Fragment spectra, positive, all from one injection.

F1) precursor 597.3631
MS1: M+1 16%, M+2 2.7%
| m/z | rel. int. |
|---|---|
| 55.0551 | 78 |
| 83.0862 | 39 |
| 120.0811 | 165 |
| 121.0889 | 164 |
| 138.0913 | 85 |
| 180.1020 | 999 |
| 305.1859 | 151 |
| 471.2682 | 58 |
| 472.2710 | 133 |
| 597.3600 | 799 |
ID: Low-mass fragments fit 138.0913 C8H12NO+, 120.0811 C8H10N+. Formula candidates: C26H54N4O9P+ (90% of fragment height). Retention time: 196 s.

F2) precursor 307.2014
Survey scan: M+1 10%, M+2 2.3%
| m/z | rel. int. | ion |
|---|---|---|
| 55.0551 | 115 | C4H7+ |
| 83.0862 | 52 | C6H11+ |
| 108.0813 | 52 | C7H10N+ |
| 122.0967 | 464 | C8H12N+ |
| 126.0917 | 49 | C7H12NO+ |
| 164.1071 | 98 | C10H14NO+ |
| 182.1177 | 999 | C10H16NO2+ |
| 247.1806 | 211 | C15H23N2O+ loss of C2H4O2 |
| 289.1906 | 62 |  |
| 307.2016 | 598 | C17H27N2O3+ (precursor) |
ID: Ion formula probably C17H27N2O3+. Confidence 0.51. Retention time: 198 s.

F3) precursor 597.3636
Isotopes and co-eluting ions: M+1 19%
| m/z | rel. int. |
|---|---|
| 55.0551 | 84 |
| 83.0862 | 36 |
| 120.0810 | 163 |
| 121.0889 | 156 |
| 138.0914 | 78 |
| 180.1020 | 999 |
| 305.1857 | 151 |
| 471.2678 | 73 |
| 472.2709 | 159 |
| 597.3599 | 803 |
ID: Low-mass fragments fit 138.0914 C8H12NO+, 120.0810 C8H10N+. Retention time: 198 s.

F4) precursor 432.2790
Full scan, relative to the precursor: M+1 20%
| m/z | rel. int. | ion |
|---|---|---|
| 87.0451 | 45 | C4H7O2+ |
| 89.0603 | 792 | C4H9O2+ (piece *CCOCCO) |
| 100.0223 | 55 |  |
| 133.0860 | 629 | C6H13O3+ (piece *CCOCCOCCO) |
| 146.0281 | 53 |  |
| 177.1123 | 144 | C8H17O4+ (piece *CCOCCOCCOCCO) |
| 209.1674 | 46 |  |
| 414.3039 | 44 |  |
| 415.2539 | 979 | C18H39O10+ loss of NH3 |
| 432.2836 | 999 | C18H42NO10+ (precursor) |
ID: Likely Nonaethylene glycol, OCCOCCOCCOCCOCCOCCOCCOCCOCCO (C18H38O10, [M+NH4]+). Confidence 0.85. Retention time: 206 s.
Chance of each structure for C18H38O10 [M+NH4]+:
0.85 Nonaethylene glycol, OCCOCCOCCOCCOCCOCCOCCOCCOCCO
0.15 other

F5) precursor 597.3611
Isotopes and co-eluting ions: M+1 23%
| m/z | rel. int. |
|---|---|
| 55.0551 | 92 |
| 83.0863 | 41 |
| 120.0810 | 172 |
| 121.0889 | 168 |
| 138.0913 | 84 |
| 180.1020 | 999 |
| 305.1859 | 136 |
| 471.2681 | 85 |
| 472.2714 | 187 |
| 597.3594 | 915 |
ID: Low-mass fragments fit 138.0913 C8H12NO+, 120.0810 C8H10N+. Retention time: 206 s.

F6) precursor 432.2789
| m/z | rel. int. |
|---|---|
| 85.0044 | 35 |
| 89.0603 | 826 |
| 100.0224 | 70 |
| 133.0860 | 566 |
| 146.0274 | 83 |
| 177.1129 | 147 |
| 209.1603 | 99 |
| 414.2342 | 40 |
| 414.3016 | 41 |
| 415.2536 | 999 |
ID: Losses from the precursor: NH3 to 415.2536. Low-mass fragments fit 133.0860 C6H13O3+, 89.0603 C4H9O2+. Formula candidates: C22H42NO5S+ (63% of fragment height). The spectrum may be mixed. Retention time: 208 s.

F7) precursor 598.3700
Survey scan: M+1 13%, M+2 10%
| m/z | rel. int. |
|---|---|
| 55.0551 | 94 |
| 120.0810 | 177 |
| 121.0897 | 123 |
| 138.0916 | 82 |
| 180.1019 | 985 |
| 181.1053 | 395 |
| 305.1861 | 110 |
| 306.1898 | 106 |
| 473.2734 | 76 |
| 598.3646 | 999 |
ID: Low-mass fragments fit 138.0916 C8H12NO+, 120.0810 C8H10N+. Retention time: 208 s.

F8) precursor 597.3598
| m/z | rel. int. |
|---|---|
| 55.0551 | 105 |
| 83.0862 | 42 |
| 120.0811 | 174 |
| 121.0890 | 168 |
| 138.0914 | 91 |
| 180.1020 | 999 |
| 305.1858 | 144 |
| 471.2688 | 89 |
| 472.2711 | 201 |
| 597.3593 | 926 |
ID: Low-mass fragments fit 138.0914 C8H12NO+, 120.0811 C8H10N+. Retention time: 208 s.

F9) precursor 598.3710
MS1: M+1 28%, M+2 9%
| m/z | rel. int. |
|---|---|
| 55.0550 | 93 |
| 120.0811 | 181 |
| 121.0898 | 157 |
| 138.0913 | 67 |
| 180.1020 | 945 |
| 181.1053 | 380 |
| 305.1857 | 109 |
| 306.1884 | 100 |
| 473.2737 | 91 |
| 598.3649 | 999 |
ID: Low-mass fragments fit 138.0913 C8H12NO+, 120.0811 C8H10N+. Retention time: 210 s.

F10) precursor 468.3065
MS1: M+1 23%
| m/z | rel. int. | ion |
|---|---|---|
| 55.0551 | 24 | C4H7+ |
| 67.0550 | 37 | C5H7+ |
| 83.0610 | 70 | C4H7N2+ |
| 91.0550 | 17 | C7H7+ |
| 93.0453 | 55 | C5H5N2+ |
| 95.0609 | 27 | C5H7N2+ |
| 110.0717 | 182 | C5H8N3+ |
| 156.0768 | 88 | C6H10N3O2+ |
| 422.3013 | 59 | C23H40N3O4+ loss of CH2O2 |
| 468.3078 | 999 | C24H42N3O6+ (precursor) |
ID: C24H42N3O6+; most likely C24H41N3O6 as [M+H]+. No structure assigned. Confidence 0.90. Retention time: 217 s.

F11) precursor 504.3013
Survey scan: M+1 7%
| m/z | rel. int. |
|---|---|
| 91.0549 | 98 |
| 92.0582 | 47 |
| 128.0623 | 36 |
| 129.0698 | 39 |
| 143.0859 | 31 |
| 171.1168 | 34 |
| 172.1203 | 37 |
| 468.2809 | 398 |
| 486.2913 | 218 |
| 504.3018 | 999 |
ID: Losses from the precursor: H2O to 486.2913, 2 H2O to 468.2809. Low-mass fragments fit 171.1168 C13H15+, 143.0859 C11H11+, 129.0698 C10H9+, 91.0549 C7H7+. Retention time: 220 s.

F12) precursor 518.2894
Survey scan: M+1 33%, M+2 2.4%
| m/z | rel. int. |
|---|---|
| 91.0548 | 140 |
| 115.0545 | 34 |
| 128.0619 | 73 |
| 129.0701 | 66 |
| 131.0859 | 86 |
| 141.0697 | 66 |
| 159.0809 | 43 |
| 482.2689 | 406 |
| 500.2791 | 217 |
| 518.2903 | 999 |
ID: Losses from the precursor: H2O to 500.2791, 2 H2O to 482.2689. Formula candidates: C32H40NO5+ (90% of fragment height). Under C32H40NO5+: main product ions: 500.2791 C32H38NO4+, 482.2689 C32H36NO3+, 159.0809 C11H11O+, 141.0697 C11H9+, 131.0859 C10H11+, 129.0701 C10H9+, 115.0545 C9H7+, 91.0548 C7H7+. Retention time: 222 s.

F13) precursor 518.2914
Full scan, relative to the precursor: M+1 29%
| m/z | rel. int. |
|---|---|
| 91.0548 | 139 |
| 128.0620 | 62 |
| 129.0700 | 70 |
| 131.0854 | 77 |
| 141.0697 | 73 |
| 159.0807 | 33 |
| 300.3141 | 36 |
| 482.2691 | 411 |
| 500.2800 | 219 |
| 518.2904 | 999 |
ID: Formula candidates: C32H40NO5+ (84% of fragment height). Under C32H40NO5+: fragments: 500.2800 C32H38NO4+, 482.2691 C32H36NO3+, 159.0807 C11H11O+, 141.0697 C11H9+, 131.0854 C10H11+, 129.0700 C10H9+, 91.0548 C7H7+. Retention time: 224 s.

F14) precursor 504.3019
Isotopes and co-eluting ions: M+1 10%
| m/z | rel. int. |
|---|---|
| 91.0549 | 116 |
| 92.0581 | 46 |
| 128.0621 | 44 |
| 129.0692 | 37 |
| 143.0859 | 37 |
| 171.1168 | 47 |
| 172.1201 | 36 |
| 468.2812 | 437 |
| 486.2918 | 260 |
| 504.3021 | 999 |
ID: Losses from the precursor: H2O to 486.2918, 2 H2O to 468.2812. Low-mass fragments fit 171.1168 C13H15+, 143.0859 C11H11+, 91.0549 C7H7+. Retention time: 231 s.

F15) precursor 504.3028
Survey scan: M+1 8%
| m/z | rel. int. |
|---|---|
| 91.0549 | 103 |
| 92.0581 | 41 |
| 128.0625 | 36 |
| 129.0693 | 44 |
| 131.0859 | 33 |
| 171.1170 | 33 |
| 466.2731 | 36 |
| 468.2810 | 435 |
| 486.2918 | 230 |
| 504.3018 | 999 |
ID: Ion formula probably C27H44NaO7+. What was isolated is the M+1 isotope of that ion. Retention time: 233 s.

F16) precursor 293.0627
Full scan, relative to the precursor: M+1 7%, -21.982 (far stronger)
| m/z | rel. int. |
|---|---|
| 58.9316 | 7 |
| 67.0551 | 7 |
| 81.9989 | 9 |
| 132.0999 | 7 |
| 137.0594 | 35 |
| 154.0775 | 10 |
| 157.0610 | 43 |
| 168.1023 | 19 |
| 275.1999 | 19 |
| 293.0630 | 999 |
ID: The ion is C12H14NaO7+. This ion alone may not settle the call. Retention time: 235 s.

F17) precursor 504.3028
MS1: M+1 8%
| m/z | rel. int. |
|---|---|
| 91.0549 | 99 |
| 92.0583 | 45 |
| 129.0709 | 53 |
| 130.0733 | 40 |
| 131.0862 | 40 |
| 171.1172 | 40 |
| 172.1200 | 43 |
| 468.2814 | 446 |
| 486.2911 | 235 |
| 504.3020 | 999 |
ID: Ion formula probably C27H44NaO7+. What was isolated is the M+1 isotope of that ion. Retention time: 241 s.

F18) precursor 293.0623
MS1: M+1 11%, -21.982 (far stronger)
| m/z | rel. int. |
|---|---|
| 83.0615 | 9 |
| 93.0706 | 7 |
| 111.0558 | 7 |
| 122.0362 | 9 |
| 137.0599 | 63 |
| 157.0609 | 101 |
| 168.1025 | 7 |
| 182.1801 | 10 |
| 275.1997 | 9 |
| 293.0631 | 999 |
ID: Ion formula probably C12H14NaO7+. This ion alone may not settle the call. Retention time: 242 s.

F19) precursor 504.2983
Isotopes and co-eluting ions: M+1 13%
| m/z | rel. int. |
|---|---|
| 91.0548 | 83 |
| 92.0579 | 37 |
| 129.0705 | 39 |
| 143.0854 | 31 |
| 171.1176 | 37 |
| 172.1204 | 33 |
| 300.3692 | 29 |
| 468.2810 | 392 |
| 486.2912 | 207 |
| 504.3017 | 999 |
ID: Low-mass fragments fit 171.1176 C13H15+, 143.0854 C11H11+, 129.0705 C10H9+, 91.0548 C7H7+. Retention time: 246 s.

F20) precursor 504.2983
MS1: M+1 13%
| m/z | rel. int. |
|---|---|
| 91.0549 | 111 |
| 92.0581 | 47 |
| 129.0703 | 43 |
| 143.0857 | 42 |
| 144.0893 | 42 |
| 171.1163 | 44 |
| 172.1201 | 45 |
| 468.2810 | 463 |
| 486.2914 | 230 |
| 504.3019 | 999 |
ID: Low-mass fragments fit 143.0857 C11H11+, 129.0703 C10H9+, 91.0549 C7H7+. Retention time: 246 s.

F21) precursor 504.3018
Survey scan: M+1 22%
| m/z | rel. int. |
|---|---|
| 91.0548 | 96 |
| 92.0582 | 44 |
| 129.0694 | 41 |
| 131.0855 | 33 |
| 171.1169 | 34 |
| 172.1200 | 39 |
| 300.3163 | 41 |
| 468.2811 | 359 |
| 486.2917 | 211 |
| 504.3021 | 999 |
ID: The ion is C27H44NaO7+. What was isolated is the M+1 isotope of that ion. Retention time: 249 s.

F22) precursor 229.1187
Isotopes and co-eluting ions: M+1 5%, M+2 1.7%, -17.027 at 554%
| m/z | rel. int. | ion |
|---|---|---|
| 70.0660 | 423 | C4H8N+ |
| 86.0971 | 62 | C5H12N+ |
| 109.0769 | 86 | C6H9N2+ |
| 116.0710 | 77 | C5H10NO2+ |
| 139.0867 | 122 | C7H11N2O+ loss of C3H6O3 |
| 169.0975 | 50 | C8H13N2O2+ loss of C2H4O2 |
| 182.1048 | 49 | C9H14N2O2+• |
| 200.1154 | 159 |  |
| 211.1079 | 148 | C10H15N2O3+ loss of H2O |
| 229.1184 | 999 | C10H17N2O4+ (precursor) |
ID: C10H17N2O4+; most likely C10H16N2O4 as [M+H]+. No structure assigned. Confidence 0.84. Retention time: 347 s.

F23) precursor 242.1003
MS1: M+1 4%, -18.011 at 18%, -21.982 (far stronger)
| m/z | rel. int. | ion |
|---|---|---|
| 81.0337 | 10 | C5H5O+ |
| 82.0962 | 9 |  |
| 83.0608 | 25 |  |
| 89.9107 | 12 |  |
| 112.0370 | 25 | C3H7NNaO2+ |
| 122.0601 | 26 | C7H8NO+ |
| 152.0703 | 26 | C8H10NO2+ loss of CH7NaO3 |
| 153.0513 | 22 |  |
| 224.0903 | 88 | C9H15NNaO4+ loss of H2O |
| 242.0999 | 999 | C9H17NNaO5+ (precursor) |
ID: [M+Na]+ of C9H17NO5; best candidate, uncertain: pantothenic acid, CC(C)(CO)C(O)C(=O)NCCC(=O)O. Confidence 0.56. Retention time: 367 s.
Chance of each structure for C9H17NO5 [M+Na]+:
0.56 pantothenic acid, CC(C)(CO)C(O)C(=O)NCCC(=O)O
0.44 other

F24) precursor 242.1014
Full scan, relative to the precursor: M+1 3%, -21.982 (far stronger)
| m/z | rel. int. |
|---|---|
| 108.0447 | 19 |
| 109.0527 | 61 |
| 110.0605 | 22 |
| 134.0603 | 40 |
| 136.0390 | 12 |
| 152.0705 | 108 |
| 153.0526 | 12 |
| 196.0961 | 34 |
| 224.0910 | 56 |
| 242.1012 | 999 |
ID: Losses from the precursor: H2O to 224.0910, CH2O2 to 196.0961. Low-mass fragments fit 152.0705 C8H10NO2+, 110.0605 C6H8NO+, 108.0447 C6H6NO+. Retention time: 386 s.

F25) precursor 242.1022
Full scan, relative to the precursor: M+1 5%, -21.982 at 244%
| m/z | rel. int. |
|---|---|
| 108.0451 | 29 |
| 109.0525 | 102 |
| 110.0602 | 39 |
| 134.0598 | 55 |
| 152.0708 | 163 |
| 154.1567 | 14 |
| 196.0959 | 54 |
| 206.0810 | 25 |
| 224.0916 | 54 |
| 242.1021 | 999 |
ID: Losses from the precursor: H2O to 224.0916, 2 H2O to 206.0810, CH2O2 to 196.0959, C5H8O4 to 110.0602. Low-mass fragments fit 152.0708 C8H10NO2+, 110.0602 C6H8NO+, 108.0451 C6H6NO+. Retention time: 404 s.

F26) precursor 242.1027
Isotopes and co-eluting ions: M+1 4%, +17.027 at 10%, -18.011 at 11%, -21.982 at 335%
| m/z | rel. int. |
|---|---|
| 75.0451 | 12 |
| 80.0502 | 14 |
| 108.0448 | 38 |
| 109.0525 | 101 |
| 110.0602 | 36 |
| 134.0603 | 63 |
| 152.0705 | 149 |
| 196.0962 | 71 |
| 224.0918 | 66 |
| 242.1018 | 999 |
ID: Losses from the precursor: H2O to 224.0918, C5H8O4 to 110.0602. Low-mass fragments fit 152.0705 C8H10NO2+, 110.0602 C6H8NO+, 108.0448 C6H6NO+. Retention time: 405 s.

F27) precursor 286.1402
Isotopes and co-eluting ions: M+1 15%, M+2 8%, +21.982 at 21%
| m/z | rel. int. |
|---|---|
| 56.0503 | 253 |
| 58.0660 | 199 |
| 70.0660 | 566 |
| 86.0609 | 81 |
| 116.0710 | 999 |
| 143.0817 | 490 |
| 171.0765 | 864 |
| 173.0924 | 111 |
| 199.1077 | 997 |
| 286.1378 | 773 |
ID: Formula candidates: C12H20N3O5+ (53% of fragment height). Top candidate: [M+H]+ of C12H19N3O5. Under C12H20N3O5+: fragment formulas: 199.1077 C9H15N2O3+, 173.0924 C7H13N2O3+, 171.0765 C7H11N2O3+, 143.0817 C6H11N2O2+, 116.0710 C5H10NO2+, 86.0609 C4H8NO+, 70.0660 C4H8N+, 58.0660 C3H8N+, 56.0503 C3H6N+. Retention time: 416 s.

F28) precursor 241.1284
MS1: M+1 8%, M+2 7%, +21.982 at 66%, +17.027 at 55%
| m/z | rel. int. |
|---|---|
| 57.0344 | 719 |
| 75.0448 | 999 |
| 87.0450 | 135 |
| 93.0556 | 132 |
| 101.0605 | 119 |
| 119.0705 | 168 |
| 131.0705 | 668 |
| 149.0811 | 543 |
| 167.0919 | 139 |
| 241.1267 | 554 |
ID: Low-mass fragments fit 167.0919 C6H15O5+, 149.0811 C6H13O4+, 119.0705 C5H11O3+, 101.0605 C5H9O2+. Retention time: 419 s.

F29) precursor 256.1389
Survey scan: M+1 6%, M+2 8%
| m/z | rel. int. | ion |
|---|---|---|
| 85.0289 | 342 | C4H5O2+ |
| 97.0290 | 692 | C5H5O2+ |
| 129.0549 | 350 | C6H9O3+ |
| 143.0704 | 999 | C7H11O3+ |
| 147.0652 | 558 | C6H11O4+ |
| 176.1267 | 271 |  |
| 185.0813 | 177 | C9H13O4+ loss of H9NO3 |
| 192.0660 | 186 |  |
| 203.0913 | 330 | C9H15O5+ loss of 2 H2O + NH3 |
| 238.0711 | 660 |  |
ID: C9H22NO7+; most likely C9H18O7 as [M+NH4]+. No structure assigned. A better scan would help confirm this. Confidence 0.91. Retention time: 428 s.
Chance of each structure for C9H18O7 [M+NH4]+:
0.19 3,4,5,6-tetrahydroxy-2-(2-hydroxypropoxy)hexanal, CC(O)COC(C=O)C(O)C(O)C(O)CO
0.06 2,4,5,6-tetrahydroxy-3-(3-hydroxypropoxy)hexanal, O=CC(O)C(OCCCO)C(O)C(O)CO
0.75 other

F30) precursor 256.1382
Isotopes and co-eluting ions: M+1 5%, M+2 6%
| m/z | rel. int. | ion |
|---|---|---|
| 85.0291 | 374 | C4H5O2+ |
| 97.0290 | 885 | C5H5O2+ |
| 129.0547 | 436 | C6H9O3+ |
| 143.0704 | 987 | C7H11O3+ |
| 147.0654 | 879 | C6H11O4+ |
| 149.1152 | 438 |  |
| 176.1264 | 999 |  |
| 192.0659 | 268 |  |
| 203.0914 | 331 | C9H15O5+ loss of 2 H2O + NH3 |
| 238.0713 | 644 |  |
ID: Ion formula probably C9H22NO7+. A better scan would help confirm this. Confidence 0.87. Retention time: 435 s.

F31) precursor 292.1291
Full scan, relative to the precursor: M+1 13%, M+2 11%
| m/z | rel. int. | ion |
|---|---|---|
| 81.0341 | 12 |  |
| 83.0610 | 55 | C4H7N2+ |
| 93.0455 | 41 | C5H5N2+ |
| 94.0418 | 97 |  |
| 95.0610 | 13 |  |
| 110.0717 | 275 | C5H8N3+ |
| 122.0365 | 175 | C7H6O2+• |
| 137.0598 | 850 | C8H9O2+ |
| 156.0769 | 999 | C6H10N3O2+ |
| 274.1284 | 184 |  |
ID: Likely COc1cc(CNC(Cc2cnc[nH]2)C(=O)O)ccc1O or a close isomer (C14H17N3O4, [M+H]+). Class: Carboxylic acids and derivatives. Confidence 0.79. Retention time: 435 s.
Chance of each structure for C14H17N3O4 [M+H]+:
0.11 COc1cc(CNC(Cc2cnc[nH]2)C(=O)O)ccc1O
0.89 other

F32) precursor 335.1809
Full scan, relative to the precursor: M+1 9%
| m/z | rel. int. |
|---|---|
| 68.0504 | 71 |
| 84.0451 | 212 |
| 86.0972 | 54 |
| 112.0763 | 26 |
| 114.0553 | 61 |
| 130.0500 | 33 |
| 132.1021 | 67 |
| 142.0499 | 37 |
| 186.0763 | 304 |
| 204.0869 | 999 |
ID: Formula candidates: C14H27N2O7+ (84% of fragment height). Top candidate: [M+H]+ of C14H26N2O7. Under C14H27N2O7+: peaks explained: 204.0869 C8H14NO5+, 186.0763 C8H12NO4+, 132.1021 C6H14NO2+, 114.0553 C5H8NO2+, 86.0972 C5H12N+, 84.0451 C4H6NO+, 68.0504 C4H6N+. Retention time: 467 s.

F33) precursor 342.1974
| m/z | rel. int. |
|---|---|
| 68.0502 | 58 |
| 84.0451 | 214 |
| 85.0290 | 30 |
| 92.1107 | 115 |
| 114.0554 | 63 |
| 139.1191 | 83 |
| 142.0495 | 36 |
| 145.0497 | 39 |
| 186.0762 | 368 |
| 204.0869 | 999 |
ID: Low-mass fragments fit 114.0554 C5H8NO2+, 84.0451 C4H6NO+. The spectrum may be mixed. Retention time: 482 s.

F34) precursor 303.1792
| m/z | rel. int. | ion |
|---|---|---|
| 69.0707 | 91 | C5H9+ |
| 73.0655 | 98 | C4H9O+ |
| 105.0704 | 92 | C8H9+ |
| 115.0757 | 534 | C6H11O2+ |
| 119.0858 | 282 | C9H11+ |
| 159.1171 | 257 | C12H15+ |
| 203.1431 | 999 | C14H19O+ |
| 221.1536 | 337 | C14H21O2+ loss of CH6O4 |
| 231.1386 | 76 | C15H19O2+ loss of H8O4 |
| 249.1479 | 104 |  |
ID: C15H27O6+; most likely C15H26O6 as [M+H]+. No structure assigned. Confidence 0.73. The spectrum may be mixed. Retention time: 492 s.

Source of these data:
Species: Homo sapiens
Instrument: Thermo Q Exactive HF hybrid Orbitrap
Sample: material: feces; clinical group: peanut allergic; allergic infant: Allergic 8 yrs; chromatography: HILIC; SeQuant ZIC-pHILIC (150 x 2.1 mm,5um)
Project: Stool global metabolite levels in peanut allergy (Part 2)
